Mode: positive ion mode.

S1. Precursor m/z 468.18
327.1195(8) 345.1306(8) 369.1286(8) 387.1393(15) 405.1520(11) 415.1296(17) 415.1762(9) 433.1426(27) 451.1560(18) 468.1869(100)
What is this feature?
Reads as metal adduct ion. Estimated probability 0.55. Elutes at 4.7 min.

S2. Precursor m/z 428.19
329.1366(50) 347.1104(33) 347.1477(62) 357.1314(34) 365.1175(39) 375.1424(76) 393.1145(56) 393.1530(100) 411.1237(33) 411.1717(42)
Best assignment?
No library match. No formula scored well. Elutes at 4.3 min.

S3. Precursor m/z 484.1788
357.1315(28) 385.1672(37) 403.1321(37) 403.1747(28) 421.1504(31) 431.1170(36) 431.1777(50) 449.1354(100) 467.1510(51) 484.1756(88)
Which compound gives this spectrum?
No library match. No formula scored well. Elutes at 4.4 min.

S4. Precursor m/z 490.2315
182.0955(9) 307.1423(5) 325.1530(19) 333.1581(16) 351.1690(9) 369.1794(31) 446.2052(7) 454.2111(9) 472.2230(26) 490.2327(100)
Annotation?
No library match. No formula scored well. Elutes at 5.0 min.

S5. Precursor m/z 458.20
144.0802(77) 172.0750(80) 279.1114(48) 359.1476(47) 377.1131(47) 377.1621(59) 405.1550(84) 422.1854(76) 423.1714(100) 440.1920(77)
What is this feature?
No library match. No formula scored well. By mass alone: 144.0802 C10H10N+. Elutes at 4.8 min.

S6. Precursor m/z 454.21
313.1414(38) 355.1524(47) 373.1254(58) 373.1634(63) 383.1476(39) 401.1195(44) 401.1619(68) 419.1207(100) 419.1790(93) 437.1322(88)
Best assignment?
Probably not a sample metabolite as such: calcium adduct ion, CaC18H39N2O6Cl+. Estimated probability 0.62. Elutes at 4.6 min.

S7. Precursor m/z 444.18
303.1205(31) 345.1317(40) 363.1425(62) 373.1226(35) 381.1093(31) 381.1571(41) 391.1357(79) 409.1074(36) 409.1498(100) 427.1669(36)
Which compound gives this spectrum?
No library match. No formula scored well. Elutes at 4.3 min.

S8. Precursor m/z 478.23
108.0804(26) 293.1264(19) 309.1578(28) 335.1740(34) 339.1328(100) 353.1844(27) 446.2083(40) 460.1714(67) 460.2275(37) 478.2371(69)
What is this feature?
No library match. No formula scored well. By mass alone: 108.0804 C7H10N+. Elutes at 4.7 min.

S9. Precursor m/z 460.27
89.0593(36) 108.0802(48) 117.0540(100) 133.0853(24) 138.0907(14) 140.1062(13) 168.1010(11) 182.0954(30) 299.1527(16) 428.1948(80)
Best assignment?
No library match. No formula scored well. By mass alone: 140.1062 C8H14NO+, 138.0907 C8H12NO+, 133.0853 C6H13O3+, 117.0540 C5H9O3+, 108.0802 C7H10N+, 89.0593 C4H9O2+. Often a marker: 133.0853 (polyethylene glycol unit), 89.0593 (polyethylene glycol unit); isomers are possible. Elutes at 4.5 min.

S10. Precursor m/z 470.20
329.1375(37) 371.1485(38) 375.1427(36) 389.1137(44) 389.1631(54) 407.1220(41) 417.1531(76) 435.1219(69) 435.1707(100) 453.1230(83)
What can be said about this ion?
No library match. No formula scored well. Elutes at 4.7 min.

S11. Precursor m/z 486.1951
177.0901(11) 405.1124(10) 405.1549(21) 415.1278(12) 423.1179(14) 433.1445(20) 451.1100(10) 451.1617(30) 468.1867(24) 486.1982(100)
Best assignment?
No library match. No formula scored well. Elutes at 4.4 min.

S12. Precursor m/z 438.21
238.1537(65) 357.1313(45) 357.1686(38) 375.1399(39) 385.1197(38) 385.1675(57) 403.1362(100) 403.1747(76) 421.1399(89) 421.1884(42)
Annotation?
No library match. No formula scored well. Elutes at 4.9 min.

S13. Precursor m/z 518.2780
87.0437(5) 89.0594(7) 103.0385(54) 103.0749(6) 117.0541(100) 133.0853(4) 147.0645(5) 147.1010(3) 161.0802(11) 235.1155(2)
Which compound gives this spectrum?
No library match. No formula scored well. By mass alone: 161.0802 C7H13O4+, 117.0541 C5H9O3+, 103.0749 C5H11O2+, 103.0385 C4H7O3+, 89.0594 C4H9O2+, 87.0437 C4H7O2+. Elutes at 4.8 min.

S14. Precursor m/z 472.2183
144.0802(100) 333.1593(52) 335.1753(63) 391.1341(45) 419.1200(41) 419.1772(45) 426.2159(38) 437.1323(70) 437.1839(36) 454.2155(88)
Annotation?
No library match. No formula scored well. By mass alone: 144.0802 C10H10N+. Elutes at 4.7 min.

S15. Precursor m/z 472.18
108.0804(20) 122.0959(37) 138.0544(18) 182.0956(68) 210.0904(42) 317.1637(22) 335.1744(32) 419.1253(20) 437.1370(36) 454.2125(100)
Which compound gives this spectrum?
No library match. No formula scored well. By mass alone: 138.0544 C7H8NO2+, 122.0959 C8H12N+, 108.0804 C7H10N+. Elutes at 4.4 min.

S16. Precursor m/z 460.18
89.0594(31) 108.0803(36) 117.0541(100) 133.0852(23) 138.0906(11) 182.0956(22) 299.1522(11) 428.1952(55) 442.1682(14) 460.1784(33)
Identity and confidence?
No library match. No formula scored well. By mass alone: 138.0906 C8H12NO+, 133.0852 C6H13O3+, 117.0541 C5H9O3+, 108.0803 C7H10N+, 89.0594 C4H9O2+. Often a marker: 133.0852 (polyethylene glycol unit), 89.0594 (polyethylene glycol unit); isomers are possible. Elutes at 4.4 min.

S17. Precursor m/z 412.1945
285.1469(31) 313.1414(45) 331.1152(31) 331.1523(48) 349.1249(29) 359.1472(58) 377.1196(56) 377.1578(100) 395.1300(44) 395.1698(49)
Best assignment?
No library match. No formula scored well. Elutes at 4.7 min.

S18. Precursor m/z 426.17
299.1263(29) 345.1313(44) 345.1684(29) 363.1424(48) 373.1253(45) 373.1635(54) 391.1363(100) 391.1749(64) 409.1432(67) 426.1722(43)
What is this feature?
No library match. No formula scored well. Elutes at 4.8 min.

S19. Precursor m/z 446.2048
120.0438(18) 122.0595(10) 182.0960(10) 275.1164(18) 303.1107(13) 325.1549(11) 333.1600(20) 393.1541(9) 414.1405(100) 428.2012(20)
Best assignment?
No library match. No formula scored well. By mass alone: 122.0595 C7H8NO+. Elutes at 4.9 min.

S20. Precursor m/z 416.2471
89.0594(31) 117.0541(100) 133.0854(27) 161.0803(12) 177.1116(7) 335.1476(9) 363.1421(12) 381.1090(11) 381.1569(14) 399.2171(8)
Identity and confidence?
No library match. No formula scored well. By mass alone: 161.0803 C7H13O4+, 133.0854 C6H13O3+, 117.0541 C5H9O3+, 89.0594 C4H9O2+. Often a marker: 133.0854 (polyethylene glycol unit), 89.0594 (polyethylene glycol unit); isomers are possible. Elutes at 4.3 min.

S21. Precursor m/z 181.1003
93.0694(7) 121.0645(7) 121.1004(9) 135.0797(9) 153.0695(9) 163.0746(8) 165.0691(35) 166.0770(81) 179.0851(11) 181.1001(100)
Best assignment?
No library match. No formula scored well. By mass alone: 153.0695 C12H9+. Elutes at 4.6 min.

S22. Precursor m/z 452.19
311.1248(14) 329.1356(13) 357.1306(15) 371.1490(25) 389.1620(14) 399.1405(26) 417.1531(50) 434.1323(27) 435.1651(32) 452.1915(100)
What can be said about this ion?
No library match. No formula scored well. Elutes at 4.6 min.

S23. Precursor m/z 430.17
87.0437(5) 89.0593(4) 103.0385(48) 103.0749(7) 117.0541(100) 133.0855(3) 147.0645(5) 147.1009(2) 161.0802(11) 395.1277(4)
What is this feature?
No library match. No formula scored well. By mass alone: 161.0802 C7H13O4+, 117.0541 C5H9O3+, 103.0749 C5H11O2+, 103.0385 C4H7O3+. Elutes at 4.3 min.

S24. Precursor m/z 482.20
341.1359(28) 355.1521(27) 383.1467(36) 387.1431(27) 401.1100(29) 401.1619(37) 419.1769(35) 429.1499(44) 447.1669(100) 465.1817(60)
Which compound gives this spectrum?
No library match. No formula scored well. Elutes at 4.7 min.

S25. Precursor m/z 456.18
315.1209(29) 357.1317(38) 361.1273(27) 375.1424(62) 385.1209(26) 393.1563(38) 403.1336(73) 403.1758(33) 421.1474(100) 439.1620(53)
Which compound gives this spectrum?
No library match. No formula scored well. Elutes at 4.4 min.

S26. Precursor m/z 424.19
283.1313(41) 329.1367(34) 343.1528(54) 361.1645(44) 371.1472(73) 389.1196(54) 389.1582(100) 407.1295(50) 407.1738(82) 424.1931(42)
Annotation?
Reads as metal adduct ion. Estimated probability 0.72. Elutes at 4.9 min.

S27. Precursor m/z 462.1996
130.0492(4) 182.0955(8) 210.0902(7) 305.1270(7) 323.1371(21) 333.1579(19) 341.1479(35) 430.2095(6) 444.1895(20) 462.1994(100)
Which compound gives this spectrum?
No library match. No formula scored well. By mass alone: 130.0492 C5H8NO3+. Elutes at 4.7 min.

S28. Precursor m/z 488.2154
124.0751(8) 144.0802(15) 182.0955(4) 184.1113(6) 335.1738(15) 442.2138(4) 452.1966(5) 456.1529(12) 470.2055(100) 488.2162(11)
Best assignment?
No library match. No formula scored well. By mass alone: 144.0802 C10H10N+, 124.0751 C7H10NO+. Elutes at 4.8 min.

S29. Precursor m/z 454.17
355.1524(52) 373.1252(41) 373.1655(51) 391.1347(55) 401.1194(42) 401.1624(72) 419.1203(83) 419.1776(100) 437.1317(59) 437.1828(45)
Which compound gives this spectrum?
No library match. No formula scored well. Elutes at 4.5 min.

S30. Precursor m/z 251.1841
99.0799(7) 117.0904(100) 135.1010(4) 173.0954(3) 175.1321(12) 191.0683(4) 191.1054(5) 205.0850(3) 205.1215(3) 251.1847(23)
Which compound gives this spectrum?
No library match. No formula scored well. By mass alone: 117.0904 C6H13O2+. Elutes at 4.5 min.

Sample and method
Source given for the study: environmental samples
Mass spectrometer: Q Exactive
Preparation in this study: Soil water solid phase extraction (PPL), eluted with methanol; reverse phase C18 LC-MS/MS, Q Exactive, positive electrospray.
Extract: solid phase extraction (PPL), methanol
Material: soil dissolved organic matter
Method: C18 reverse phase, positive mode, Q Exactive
Setting: Amazon rain-forest soil
Dataset: Soil DOM
Tags: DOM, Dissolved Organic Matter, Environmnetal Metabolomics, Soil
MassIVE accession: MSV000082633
